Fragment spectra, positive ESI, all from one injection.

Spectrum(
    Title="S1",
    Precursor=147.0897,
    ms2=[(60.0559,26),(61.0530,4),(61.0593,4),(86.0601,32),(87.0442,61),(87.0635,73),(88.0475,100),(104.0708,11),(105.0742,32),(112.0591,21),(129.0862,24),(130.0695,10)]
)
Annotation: By mass alone: 104.0708 C4H10NO2+, 87.0442 C4H7O2+, 86.0601 C4H8NO+. The spectrum may be mixed. It comes off at 7.5 min. CE 30.

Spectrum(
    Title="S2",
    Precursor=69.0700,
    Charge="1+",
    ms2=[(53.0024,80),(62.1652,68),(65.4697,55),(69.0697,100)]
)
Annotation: Composition C5H9+; not identified further. Another ion of the same compound would help confirm this. It comes off at 7.1 min. CE 30.

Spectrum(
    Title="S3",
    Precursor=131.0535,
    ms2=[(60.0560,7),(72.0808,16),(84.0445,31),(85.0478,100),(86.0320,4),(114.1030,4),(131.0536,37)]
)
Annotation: Mass differences fit CH2O2 to 85.0478. It comes off at 8.6 min. CE 30.

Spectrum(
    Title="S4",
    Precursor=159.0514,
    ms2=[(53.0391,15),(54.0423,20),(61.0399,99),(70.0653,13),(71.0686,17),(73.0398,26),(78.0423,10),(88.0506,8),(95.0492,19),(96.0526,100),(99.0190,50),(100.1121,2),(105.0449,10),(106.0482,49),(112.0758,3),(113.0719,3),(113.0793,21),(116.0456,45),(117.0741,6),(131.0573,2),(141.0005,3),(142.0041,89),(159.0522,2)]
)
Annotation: Composition C4H7N4O3+; not identified further. It comes off at 5.5 min. CE 30.

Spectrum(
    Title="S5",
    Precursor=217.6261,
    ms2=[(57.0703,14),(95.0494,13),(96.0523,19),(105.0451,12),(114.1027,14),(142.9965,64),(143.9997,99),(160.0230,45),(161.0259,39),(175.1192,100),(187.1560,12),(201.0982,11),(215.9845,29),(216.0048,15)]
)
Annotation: No annotation. It comes off at 8.5 min. CE 30.

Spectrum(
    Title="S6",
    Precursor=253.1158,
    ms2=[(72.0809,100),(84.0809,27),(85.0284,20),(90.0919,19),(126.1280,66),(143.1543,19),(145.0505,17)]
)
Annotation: By mass alone: 126.1280 C8H16N+, 85.0284 C4H5O2+, 84.0809 C5H10N+, 72.0809 C4H10N+. Commonly read as 84.0809 (lysine or pipecolate immonium), though other structures fit. It comes off at 8.5 min. CE 30.

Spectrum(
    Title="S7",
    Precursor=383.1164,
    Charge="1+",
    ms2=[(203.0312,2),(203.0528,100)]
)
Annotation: Tentative composition C12H24NaO12+. (p = 0.51). It comes off at 7.4 min. CE 30.
Peak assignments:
- 203.0528: C6H12NaO6+

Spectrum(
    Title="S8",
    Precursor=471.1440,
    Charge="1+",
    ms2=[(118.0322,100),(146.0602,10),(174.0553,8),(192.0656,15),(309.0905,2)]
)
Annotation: Tentative formulas, best first: C20H27N2O9S+ 0.82. The first would be C20H26N2O9S as [M+H]+. Assuming C20H27N2O9S+: peaks explained: 192.0656 C10H10NO3+, 174.0553 C10H8NO2+, 146.0602 C9H8NO+, 118.0322 C4H8NOS+. It comes off at 6.2 min. CE 30.

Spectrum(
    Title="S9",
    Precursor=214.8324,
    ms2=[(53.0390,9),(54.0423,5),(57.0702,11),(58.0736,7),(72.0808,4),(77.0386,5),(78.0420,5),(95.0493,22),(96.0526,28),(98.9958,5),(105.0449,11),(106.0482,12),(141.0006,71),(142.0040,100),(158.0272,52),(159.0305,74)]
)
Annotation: No confident match or formula. It comes off at 8.6 min. CE 30.

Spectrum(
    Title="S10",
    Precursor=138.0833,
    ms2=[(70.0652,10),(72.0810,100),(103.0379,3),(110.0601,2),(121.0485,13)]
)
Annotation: Unknown. The spectrum may be mixed. It comes off at 7.3 min. CE 30.

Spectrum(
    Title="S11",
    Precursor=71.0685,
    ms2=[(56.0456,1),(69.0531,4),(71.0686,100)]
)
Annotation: Composition C4H8N+; not identified further. What was isolated is the M+1 isotope of that ion. It comes off at 5.6 min. CE 30.

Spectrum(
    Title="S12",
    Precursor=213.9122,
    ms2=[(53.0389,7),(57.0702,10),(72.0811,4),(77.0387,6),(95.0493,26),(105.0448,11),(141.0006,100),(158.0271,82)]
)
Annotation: No confident match or formula. The spectrum may be mixed. It comes off at 6.3 min. CE 30.

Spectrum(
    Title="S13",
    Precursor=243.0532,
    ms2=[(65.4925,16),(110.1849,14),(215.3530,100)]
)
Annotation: Composition C11H12KN2O2+; not identified further. Another ion of the same compound would help confirm this. The spectrum may be mixed. It comes off at 6.8 min. CE 30.

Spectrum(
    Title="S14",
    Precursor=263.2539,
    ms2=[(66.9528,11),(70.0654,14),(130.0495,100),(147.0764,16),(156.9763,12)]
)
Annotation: Unknown. It comes off at 8.5 min. CE 30.

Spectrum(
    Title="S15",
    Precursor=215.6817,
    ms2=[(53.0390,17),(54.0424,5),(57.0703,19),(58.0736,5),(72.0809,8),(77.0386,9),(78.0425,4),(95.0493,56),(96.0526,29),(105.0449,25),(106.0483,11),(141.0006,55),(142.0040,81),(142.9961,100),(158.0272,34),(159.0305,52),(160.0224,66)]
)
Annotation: Unassigned. The spectrum may be mixed. It comes off at 5.6 min. CE 30.

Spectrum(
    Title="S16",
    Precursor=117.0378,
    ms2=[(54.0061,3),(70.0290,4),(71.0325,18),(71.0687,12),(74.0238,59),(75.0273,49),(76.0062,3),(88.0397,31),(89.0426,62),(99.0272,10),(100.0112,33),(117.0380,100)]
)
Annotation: Composition C4H6NO3+; not identified further. What was isolated is the M+1 isotope of that ion. It comes off at 8.6 min. CE 30.

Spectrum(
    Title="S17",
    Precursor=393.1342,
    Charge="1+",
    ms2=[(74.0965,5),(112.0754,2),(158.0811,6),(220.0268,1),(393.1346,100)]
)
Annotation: Tentative composition C15H30KO7S+. Another ion of the same compound would help confirm this. It comes off at 5.1 min. CE 30.

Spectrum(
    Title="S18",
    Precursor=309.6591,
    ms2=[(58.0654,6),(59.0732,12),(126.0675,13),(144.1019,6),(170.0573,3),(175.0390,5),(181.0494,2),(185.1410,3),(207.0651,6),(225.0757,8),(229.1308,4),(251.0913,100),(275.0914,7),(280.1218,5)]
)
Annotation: By mass alone: 58.0654 C3H8N+. It comes off at 6.4 min. CE 30.

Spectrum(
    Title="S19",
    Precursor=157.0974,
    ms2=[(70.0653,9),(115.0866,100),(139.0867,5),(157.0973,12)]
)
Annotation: Ion C7H13N2O2+, likely [M+H]+ of C7H12N2O2; structure open. (p = 0.84). It comes off at 8.3 min. CE 30.
Peak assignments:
- 70.0653: C4H8N+ (C3H5NO2 lost)
- 115.0866: C5H11N2O+ (C2H2O lost)
- 139.0867: C7H11N2O+ (H2O lost)
- 157.0973: C7H13N2O2+ precursor
Ranked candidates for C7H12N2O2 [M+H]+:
- CC(=O)NC1CCCNC1=O 0.33
- something else 0.67

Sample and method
Species: Arabidopsis thaliana
Instrument: Thermo Q Exactive HF hybrid Orbitrap
This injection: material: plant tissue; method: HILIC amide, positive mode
Study: Arabidopsis Nit1 knockout metabolomics
Accession: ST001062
